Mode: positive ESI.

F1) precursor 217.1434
strong (>30%): 55.0546 [C4H7+] 97.1012 [C7H13+] 125.0961 217.1428 [C11H21O4+ precursor]
medium (5-30%): 57.0338 [C3H5O+] 67.0544 [C5H7+] 69.0700 [C5H9+] 79.0542 [C6H7+] 81.0699 [C6H9+] 83.0855 [C6H11+] 107.0855 [C8H11+] 143.1066 [C8H15O2+ (C3H6O2 lost)] 176.9719 194.9437 194.9823
weak (<5%): 69.0335 [C4H5O+] 83.0491 [C5H7O+] 93.0700 [C7H9+] 95.0855 [C7H11+] 97.0650 [C6H9O+] 126.0997 199.1113
Result: Tentatively the lipid MG 8:0;O (C11H22O5, [M+H-H2O]+). Confidence 0.77. Retention time: 174 s.

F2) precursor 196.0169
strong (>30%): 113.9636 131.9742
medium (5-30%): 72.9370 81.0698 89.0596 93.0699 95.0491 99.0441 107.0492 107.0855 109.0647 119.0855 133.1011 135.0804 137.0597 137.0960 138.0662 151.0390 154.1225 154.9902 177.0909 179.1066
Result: Reads as iron adduct ion (FeC6H10N3O+). Confidence 0.73. Retention time: 174 s.

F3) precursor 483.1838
strong (>30%): 483.1831 [C21H32NaO11+ precursor]
medium (5-30%): 137.0596 [C8H9O2+]
weak (<5%): 123.0440 [C7H7O2+] 138.0632 140.0679 167.0701 [C9H11O3+] 175.0390 [C10H7O3+] 181.0492 [C9H9O4+] 184.0734 [C9H12O4+•] 266.0886 286.1147 298.1148 315.1225 [C18H19O5+] 316.1255 327.0861 [C18H15O6+] 351.1399 465.2430
Result: Likely formula C21H32O11 ([M+Na]+, ion C21H32NaO11+). This scan alone may not settle the call. Confidence 0.88. Retention time: 174 s.

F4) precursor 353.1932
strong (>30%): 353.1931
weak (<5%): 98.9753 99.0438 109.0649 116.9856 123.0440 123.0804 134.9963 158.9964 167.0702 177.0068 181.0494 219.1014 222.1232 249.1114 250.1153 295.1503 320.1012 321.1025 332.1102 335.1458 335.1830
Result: Likely formula C17H30O6 ([M+Na]+, ion C17H30NaO6+). Retention time: 175 s.

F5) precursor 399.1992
strong (>30%): 399.1987 [C18H32NaO8+ precursor]
medium (5-30%): 248.1395 266.1497 381.1869 [C18H30NaO7+ (H2O lost)]
weak (<5%): 57.0701 [C4H9+] 99.0441 [C5H7O2+] 101.0963 [C6H13O+] 123.0431 [C7H7O2+] 158.9964 167.0697 [C9H11O3+] 199.0731 223.0942 [C10H16NaO4+] 225.1089 [C10H18NaO4+] 249.1123 249.1434 267.1205 [C12H20NaO5+] 267.1534 297.1313 [C13H22NaO6+] 311.0950 320.1003 341.1567 [C15H26NaO7+ (C3H6O lost)] 351.1774 [C17H28NaO6+ (CH4O2 lost)]
Result: Best ion formula, uncertain: C18H32NaO8+. Confidence 0.63. Retention time: 175 s.

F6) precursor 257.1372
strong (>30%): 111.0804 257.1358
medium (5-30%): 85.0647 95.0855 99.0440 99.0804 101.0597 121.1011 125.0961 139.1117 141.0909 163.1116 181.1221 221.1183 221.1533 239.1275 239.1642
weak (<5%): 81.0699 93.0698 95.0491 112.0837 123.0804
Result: Neutral losses: C6H10O4 to 111.0804. Low-mass fragments fit 163.1116 C11H15O+, 141.0909 C8H13O2+, 139.1117 C9H15O+, 111.0804 C7H11O+, 101.0597 C5H9O2+, 99.0804 C6H11O+, 99.0440 C5H7O2+, 95.0855 C7H11+, 85.0647 C5H9O+. Formula: undetermined. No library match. Retention time: 175 s.

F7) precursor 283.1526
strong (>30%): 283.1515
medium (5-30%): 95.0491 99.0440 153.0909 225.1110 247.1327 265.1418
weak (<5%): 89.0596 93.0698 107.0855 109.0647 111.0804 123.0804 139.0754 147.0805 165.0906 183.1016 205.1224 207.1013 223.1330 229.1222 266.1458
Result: Neutral losses: H2O to 265.1418, 2 H2O to 247.1327. Low-mass fragments fit 139.0754 C8H11O2+, 123.0804 C8H11O+, 111.0804 C7H11O+, 109.0647 C7H9O+, 107.0855 C8H11+, 99.0440 C5H7O2+, 95.0491 C6H7O+, 93.0698 C7H9+, 89.0596 C4H9O2+. Formula: undetermined. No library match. Retention time: 177 s.

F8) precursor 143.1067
strong (>30%): 55.0546 [C4H7+ (C4H8O2 lost)] 71.0492 [C4H7O+ (C4H8O lost)] 83.0855 [C6H11+ (C2H4O2 lost)] 97.1012 [C7H13+ (CH2O2 lost)] 120.0235 125.0961
medium (5-30%): 55.0181 [C3H3O+ (C5H12O lost)] 67.0544 [C5H7+ (C3H8O2 lost)] 69.0336 [C4H5O+ (C4H10O lost)] 69.0699 [C5H9+ (C3H6O2 lost)] 79.0541 [C6H7+ (C2H8O2 lost)] 81.0699 [C6H9+ (C2H6O2 lost)] 83.0491 [C5H7O+ (C3H8O lost)] 85.0648 [C5H9O+ (C3H6O lost)] 97.0076 97.0284 97.0648 [C6H9O+ (C2H6O lost)] 98.0599 107.0855 [C8H11+ (2 H2O lost)] 125.0233 125.0597 143.1068 [C8H15O2+ precursor]
Result: Likely formula C8H14O2 ([M+H]+, ion C8H15O2+). Confidence 0.76. Retention time: 177 s.
Possible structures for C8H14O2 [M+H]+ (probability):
- CCCC1CCCC(=O)O1: 6%
- gamma-Octanolactone, CCCCC1CCC(=O)O1: 4%
- not listed: 90%

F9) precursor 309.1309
strong (>30%): 309.1295 [C14H22NaO6+ precursor]
medium (5-30%): 211.0754 267.1566
weak (<5%): 71.0492 [C4H7O+] 85.0285 [C4H5O2+] 95.0492 [C6H7O+] 95.0856 [C7H11+] 99.0440 [C5H7O2+] 109.0647 [C7H9O+] 111.0805 [C7H11O+] 123.0804 [C8H11O+] 125.0959 135.0803 [C9H11O+] 163.1118 [C11H15O+] 205.1220 [C13H17O2+] 225.0911 234.0866 [C11H15NaO4+•] 251.1255 [C12H20NaO4+ (C2H2O2 lost)] 263.1069 291.0976 291.1567 291.1939
Result: Likely formula C14H22O6 ([M+Na]+, ion C14H22NaO6+). Likely class: Benzene and substituted derivatives. This scan alone may not settle the call. Confidence 0.92. Retention time: 179 s.
Possible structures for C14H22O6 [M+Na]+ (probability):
- COc1cc(CCCO)cc(OC)c1OC(CO)CO: 46%
- not listed: 54%

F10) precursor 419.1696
strong (>30%): 167.0702 [C9H11O3+] 315.0862 [C17H15O6+] 330.1096 [C18H18O6+•]
medium (5-30%): 85.0283 [C4H5O2+] 107.0492 [C7H7O+] 173.0599 [C11H9O2+] 181.0497 [C9H9O4+] 187.0754 [C12H11O2+] 192.0393 205.0860 [C12H13O3+] 217.0857 [C13H13O3+] 219.1015 [C13H15O3+] 247.0966 [C14H15O4+] 249.1125 [C14H17O4+] 291.1022 [C19H15O3+] 316.0903 331.1138 343.1182 [C19H19O6+ (C3H8O2 lost)] 351.1230 [C21H19O5+ (CH8O3 lost)] 369.1337 [C21H21O6+ (CH6O2 lost)] 383.1487 [C22H23O6+ (2 H2O lost)] 401.1583 [C22H25O7+ (H2O lost)]
Result: Likely syringaresinol, COc1cc(C2OCC3C(c4cc(OC)c(O)c(OC)c4)OCC23)cc(OC)c1O or a close isomer (C22H26O8, [M+H]+). Confidence 0.79. Retention time: 180 s.
Possible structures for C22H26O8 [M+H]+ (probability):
- syringaresinol, COc1cc(C2OCC3C(c4cc(OC)c(O)c(OC)c4)OCC23)cc(OC)c1O: 42%
- not listed: 58%

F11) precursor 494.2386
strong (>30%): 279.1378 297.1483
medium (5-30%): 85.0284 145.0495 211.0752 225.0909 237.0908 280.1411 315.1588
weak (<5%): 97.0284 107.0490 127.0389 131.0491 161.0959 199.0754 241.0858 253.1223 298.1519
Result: Likely formula C25H32O9 ([M+NH4]+, ion C25H36NO9+). Much of the strong signal is not assigned to this ion. Retention time: 181 s.

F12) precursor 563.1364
strong (>30%): 563.1381 [C24H28NaO14+ precursor]
medium (5-30%): 203.0526 [C6H12NaO6+] 221.0420 [C9H10NaO5+] 365.0840 [C15H18NaO9+]
weak (<5%): 85.0285 167.0317 167.0702 [C9H11O3+] 181.0494 [C9H9O4+] 185.0424 189.0523 201.0375 [C6H10NaO6+] 202.0603 203.0316 [C9H8NaO4+] 204.0757 [C10H13NaO3+•] 220.0347 249.1121 251.0885 353.1365 [C19H22NaO5+] 366.0870 383.1469 401.1577 521.1266 [C22H26NaO13+ (C2H2O lost)]
Result: Tentatively COc1cc(C(=O)OCC2OC(Oc3c(OC)cc(C(=O)O)cc3OC)C(O)C(O)C2O)cc(OC)c1O or a related isomer (C24H28O14, [M+Na]+). Likely class: Tannins. Confidence 0.53. Retention time: 182 s.
Possible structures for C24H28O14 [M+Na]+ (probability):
- COc1cc(C(=O)OCC2OC(Oc3c(OC)cc(C(=O)O)cc3OC)C(O)C(O)C2O)cc(OC)c1O: 53%
- COc1cc(C(=O)OCC2OC(OC(=O)c3cc(OC)c(O)c(OC)c3)C(O)C(O)C2O)cc(OC)c1O: 12%
- not listed: 35%

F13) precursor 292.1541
strong (>30%): 99.0441 [C5H7O2+] 123.0804 [C8H11O+] 201.0911 [C13H13O2+ (C3H9NO2 lost)] 233.1171 [C14H17O3+ (C2H5NO lost)] 251.1265
medium (5-30%): 71.0492 [C4H7O+] 107.0856 [C8H11+] 109.0648 [C7H9O+] 125.0959 127.1117 [C8H15O+] 145.0645 [C10H9O+] 145.1011 [C11H13+] 149.0958 [C10H13O+] 155.1066 [C9H15O2+] 163.1115 [C11H15O+] 173.0960 [C12H13O+] 175.0755 [C11H11O2+] 181.0860 [C10H13O3+] 189.1273 [C13H17O+] 207.1015 [C12H15O3+ (C4H7NO lost)] 221.1170 [C13H17O3+ (C3H5NO lost)] 275.2006
Result: Best ion formula, uncertain: C16H22NO4+. Confidence 0.78. Retention time: 183 s.

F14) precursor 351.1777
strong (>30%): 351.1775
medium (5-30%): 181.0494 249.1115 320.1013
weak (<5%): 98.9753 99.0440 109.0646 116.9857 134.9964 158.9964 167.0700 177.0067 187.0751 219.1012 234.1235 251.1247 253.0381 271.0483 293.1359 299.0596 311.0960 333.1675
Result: Likely formula C17H28O6 ([M+Na]+, ion C17H28NaO6+). Retention time: 184 s.

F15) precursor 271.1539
strong (>30%): 99.0440 [C5H7O2+] 135.0803 [C9H11O+] 165.0697 175.1117 [C12H15O+ (C2H8O4 lost)] 183.0804 [C13H11O+ (CH12O4 lost)] 193.1222 [C12H17O2+ (C2H6O3 lost)] 195.1016 [C11H15O3+ (C3H8O2 lost)] 211.0753 217.1223 [C14H17O2+ (3 H2O lost)] 235.1326 [C14H19O3+ (2 H2O lost)] 253.1431 [C14H21O4+ (H2O lost)] 271.1520 [C14H23O5+ precursor]
medium (5-30%): 97.0648 [C6H9O+] 109.0647 [C7H9O+] 123.0802 [C8H11O+] 153.0906 [C9H13O2+] 159.0804 [C11H11O+] 165.1271 [C11H17O+] 193.0641 207.1381 [C13H19O2+ (CH2O2 + H2O lost)] 213.1118 [C11H17O4+ (C3H6O lost)] 221.0594
Result: Likely formula C14H22O5 ([M+H]+, ion C14H23O5+). This scan alone may not settle the call. Confidence 0.77. Retention time: 185 s.

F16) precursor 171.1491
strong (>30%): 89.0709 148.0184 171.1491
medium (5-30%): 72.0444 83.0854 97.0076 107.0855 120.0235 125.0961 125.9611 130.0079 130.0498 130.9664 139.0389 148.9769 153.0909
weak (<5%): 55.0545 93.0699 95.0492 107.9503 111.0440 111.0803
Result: Best ion formula, uncertain: C9H19N2O+. This scan alone may not settle the call. Retention time: 185 s.

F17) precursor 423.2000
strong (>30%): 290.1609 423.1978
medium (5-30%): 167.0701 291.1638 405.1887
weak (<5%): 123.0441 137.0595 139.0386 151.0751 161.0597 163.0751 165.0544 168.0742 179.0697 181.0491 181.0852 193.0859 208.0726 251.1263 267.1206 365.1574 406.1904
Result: Neutral losses: H2O to 405.1887. Low-mass fragments fit 123.0441 C7H7O2+. Ranked ion formulas (unconfirmed): C21H28N4NaO4+ (89% of fragment height). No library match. Retention time: 186 s.

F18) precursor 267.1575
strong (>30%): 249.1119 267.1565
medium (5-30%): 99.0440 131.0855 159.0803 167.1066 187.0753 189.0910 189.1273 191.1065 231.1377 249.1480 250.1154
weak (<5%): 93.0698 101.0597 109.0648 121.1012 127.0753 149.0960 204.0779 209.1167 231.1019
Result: Low-mass fragments fit 149.0960 C10H13O+, 131.0855 C10H11+, 127.0753 C7H11O2+, 109.0648 C7H9O+, 99.0440 C5H7O2+. Formula: undetermined. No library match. Retention time: 186 s.

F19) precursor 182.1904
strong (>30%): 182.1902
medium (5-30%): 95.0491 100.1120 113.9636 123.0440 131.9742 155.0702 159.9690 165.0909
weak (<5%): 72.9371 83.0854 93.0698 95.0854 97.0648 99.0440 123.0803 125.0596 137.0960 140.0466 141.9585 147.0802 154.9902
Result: Best ion formula, uncertain: C12H24N+. Retention time: 186 s.

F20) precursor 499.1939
strong (>30%): 499.1918 [C25H32NaO9+ precursor]
medium (5-30%): 153.0182 [C7H5O4+]
weak (<5%): 85.0282 [C4H5O2+] 89.0594 [C4H9O2+] 97.0284 [C5H5O2+] 109.0283 [C6H5O2+] 123.0437 [C7H7O2+] 127.0385 [C6H7O3+] 139.0383 [C7H7O3+] 140.0681 151.0388 [C8H7O3+] 152.0421 153.0539 [C8H9O3+] 167.0700 [C9H11O3+] 171.0279 [C7H7O5+] 181.0495 [C9H9O4+] 184.0723 [C9H12O4+•] 185.0421 [C6H10NaO5+] 185.0808 [C9H13O4+] 297.0595 [C13H13O8+] 337.1400 [C19H22NaO4+] 481.2410
Result: Likely formula C25H32O9 ([M+Na]+, ion C25H32NaO9+). Confidence 0.86. Retention time: 186 s.

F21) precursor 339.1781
strong (>30%): 339.1772 [C16H28NaO6+ precursor]
medium (5-30%): 321.1672 [C16H26NaO5+ (H2O lost)]
weak (<5%): 95.0492 [C6H7O+] 97.0647 [C6H9O+] 99.0441 [C5H7O2+] 109.0648 [C7H9O+] 121.0648 [C8H9O+] 123.0418 [C5H8NaO2+] 123.0802 [C8H11O+] 125.0961 165.0904 [C10H13O2+] 167.0692 181.0493 [C9H9O4+] 223.0941 [C10H16NaO4+] 234.0862 249.1135 249.1456 [C13H22NaO3+ (C3H6O3 lost)] 265.1413 [C13H22NaO4+ (C3H6O2 lost)] 277.1776 [C15H26NaO3+ (CH2O3 lost)] 303.1581 307.1177 321.1306
Result: Likely formula C16H28O6 ([M+Na]+, ion C16H28NaO6+). Confidence 0.81. Retention time: 188 s.
Possible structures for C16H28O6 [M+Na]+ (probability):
- CCCC(O)CC1CC(O)C=CC(O)C(O)C(C)(C)C(=O)O1: 10%
- not listed: 90%

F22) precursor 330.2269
strong (>30%): 127.0753 [C7H11O2+] 137.0597 [C8H9O2+] 151.0390 [C8H7O3+] 151.0753 [C9H11O2+] 155.1066 [C9H15O2+] 158.0923 163.0753 [C10H11O2+] 175.1191 181.0495 [C9H9O4+] 267.1591 [C15H23O4+ (C2H9NO lost)] 330.2224
medium (5-30%): 70.0652 95.0856 [C7H11+] 99.0441 [C5H7O2+] 109.0648 [C7H9O+] 109.1012 [C8H13+] 112.0869 116.0706 119.0857 [C9H11+] 137.0960 [C9H13O+] 156.1099 189.0911
Result: Best ion formula, uncertain: C17H32NO5+. Confidence 0.68. Retention time: 188 s.

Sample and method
Acquired on: Q Exactive
Sample: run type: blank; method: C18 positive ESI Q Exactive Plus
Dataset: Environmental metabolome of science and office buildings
